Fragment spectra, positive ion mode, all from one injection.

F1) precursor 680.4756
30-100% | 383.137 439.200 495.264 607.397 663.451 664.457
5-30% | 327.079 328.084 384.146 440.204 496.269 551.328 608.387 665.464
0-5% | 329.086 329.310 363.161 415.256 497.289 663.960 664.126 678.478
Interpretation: Mass differences fit NH3 to 663.451. Best ion formula, uncertain: C42H67NO4P+. This scan alone may not settle the call. Retention time: 33.9 min.

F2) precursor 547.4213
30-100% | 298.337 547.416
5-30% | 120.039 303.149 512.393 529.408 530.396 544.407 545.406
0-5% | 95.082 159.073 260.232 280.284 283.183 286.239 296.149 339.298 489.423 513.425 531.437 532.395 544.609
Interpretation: Mass differences fit NH3 to 530.396, H2O to 529.408. Retention time: 33.9 min.

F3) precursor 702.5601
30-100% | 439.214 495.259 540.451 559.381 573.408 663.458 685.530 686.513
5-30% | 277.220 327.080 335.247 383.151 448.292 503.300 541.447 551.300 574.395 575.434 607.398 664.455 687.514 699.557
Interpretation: Mass differences fit NH3 to 685.530. Retention time: 34.1 min.

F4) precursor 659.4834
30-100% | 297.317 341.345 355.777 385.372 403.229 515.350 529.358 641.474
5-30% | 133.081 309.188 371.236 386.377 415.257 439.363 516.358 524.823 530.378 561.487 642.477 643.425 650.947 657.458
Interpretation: Mass differences fit H2O to 641.474. Candidate ion formulas, none certain: C42H63N2O4+ (83% of fragment height). Retention time: 34.5 min.

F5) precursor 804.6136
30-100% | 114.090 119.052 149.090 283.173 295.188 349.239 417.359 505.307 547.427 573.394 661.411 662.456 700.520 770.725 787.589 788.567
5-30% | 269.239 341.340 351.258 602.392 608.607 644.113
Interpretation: Mass differences fit NH3 to 787.589. Low-mass fragments fit 149.090 C5H13N2O3+. Retention time: 34.6 min.

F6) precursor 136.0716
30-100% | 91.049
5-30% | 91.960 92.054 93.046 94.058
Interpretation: Mass differences fit CH3NO to 91.049. Best ion formula, uncertain: C3H10N3O3+. Retention time: 42.6 min.

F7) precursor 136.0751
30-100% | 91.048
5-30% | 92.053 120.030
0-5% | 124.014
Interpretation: Ion formula C8H10NO+; adduct and structure open. This scan alone may not settle the call. Some main peaks are unassigned, so the spectrum may be mixed. Retention time: 44.0 min.

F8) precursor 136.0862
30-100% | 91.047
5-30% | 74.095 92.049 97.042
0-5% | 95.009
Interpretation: Low-mass fragments fit 74.095 C4H12N+. Retention time: 44.6 min.

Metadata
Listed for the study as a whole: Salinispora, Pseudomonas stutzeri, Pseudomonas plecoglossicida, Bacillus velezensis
Mass spectrometer: micrOTOF-Q II
Preparation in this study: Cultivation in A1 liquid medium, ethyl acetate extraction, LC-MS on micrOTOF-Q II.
Sample: medium: A1 liquid medium; extract: ethyl acetate; material: culture extract
Data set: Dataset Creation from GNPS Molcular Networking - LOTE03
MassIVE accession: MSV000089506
